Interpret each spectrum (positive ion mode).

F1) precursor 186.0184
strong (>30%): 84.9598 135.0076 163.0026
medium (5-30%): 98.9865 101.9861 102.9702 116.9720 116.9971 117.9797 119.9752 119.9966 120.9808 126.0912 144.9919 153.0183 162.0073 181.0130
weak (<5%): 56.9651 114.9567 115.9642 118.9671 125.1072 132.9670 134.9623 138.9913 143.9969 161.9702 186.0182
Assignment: Likely inorganic or metal-containing ion. This scan alone may not settle the call. RT = 336 s

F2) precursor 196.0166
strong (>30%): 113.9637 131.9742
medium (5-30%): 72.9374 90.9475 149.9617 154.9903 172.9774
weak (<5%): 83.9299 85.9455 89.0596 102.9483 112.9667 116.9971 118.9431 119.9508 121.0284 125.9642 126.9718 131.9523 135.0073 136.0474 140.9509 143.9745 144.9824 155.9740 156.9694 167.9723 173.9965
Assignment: Likely inorganic or metal-containing ion. RT = 336 s

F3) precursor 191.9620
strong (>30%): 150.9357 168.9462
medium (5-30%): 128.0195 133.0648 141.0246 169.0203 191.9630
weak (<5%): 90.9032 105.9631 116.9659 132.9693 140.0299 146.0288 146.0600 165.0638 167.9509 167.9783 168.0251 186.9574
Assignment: Probably not a sample metabolite as such: iron adduct ion, FeC3H7N3OCl+. This scan alone may not settle the call. RT = 336 s

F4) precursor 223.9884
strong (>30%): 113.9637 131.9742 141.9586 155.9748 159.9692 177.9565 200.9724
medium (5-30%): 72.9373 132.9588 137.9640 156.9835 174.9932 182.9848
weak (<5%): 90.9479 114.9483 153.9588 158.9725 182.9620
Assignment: Likely inorganic or metal-containing ion. RT = 339 s

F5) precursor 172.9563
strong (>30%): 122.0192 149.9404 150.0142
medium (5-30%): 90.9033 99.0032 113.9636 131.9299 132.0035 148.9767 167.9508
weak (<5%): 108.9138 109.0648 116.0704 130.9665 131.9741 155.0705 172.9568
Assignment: Probably not a sample metabolite as such: iron adduct ion, FeC4H6N2Cl+. This scan alone may not settle the call. RT = 336 s

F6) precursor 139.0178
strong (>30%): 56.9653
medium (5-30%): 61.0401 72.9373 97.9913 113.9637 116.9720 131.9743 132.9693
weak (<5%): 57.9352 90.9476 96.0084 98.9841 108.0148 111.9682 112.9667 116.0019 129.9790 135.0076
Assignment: Likely inorganic or metal-containing ion. This scan alone may not settle the call. RT = 339 s

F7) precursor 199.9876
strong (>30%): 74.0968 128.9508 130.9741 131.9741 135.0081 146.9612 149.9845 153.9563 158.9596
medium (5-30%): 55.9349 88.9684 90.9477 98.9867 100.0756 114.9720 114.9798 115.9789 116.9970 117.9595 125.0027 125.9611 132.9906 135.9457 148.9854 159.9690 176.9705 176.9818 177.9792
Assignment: Likely inorganic or metal-containing ion. RT = 338 s

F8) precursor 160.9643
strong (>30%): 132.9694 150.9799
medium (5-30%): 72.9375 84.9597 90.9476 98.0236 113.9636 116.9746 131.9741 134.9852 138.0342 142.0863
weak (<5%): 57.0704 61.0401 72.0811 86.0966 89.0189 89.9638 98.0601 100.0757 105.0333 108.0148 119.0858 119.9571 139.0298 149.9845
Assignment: Precursor loses CO to 132.9694, CO2 to 116.9746. RT = 335 s

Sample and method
Species: Homo sapiens
Mass spectrometer: Q Exactive
Method: C18 RP-UHPLC, positive mode, Q Exactive
Material: urine
Dataset: IIN - Seed Urine Data
Tags: Urine, Diabetes, Human
Repository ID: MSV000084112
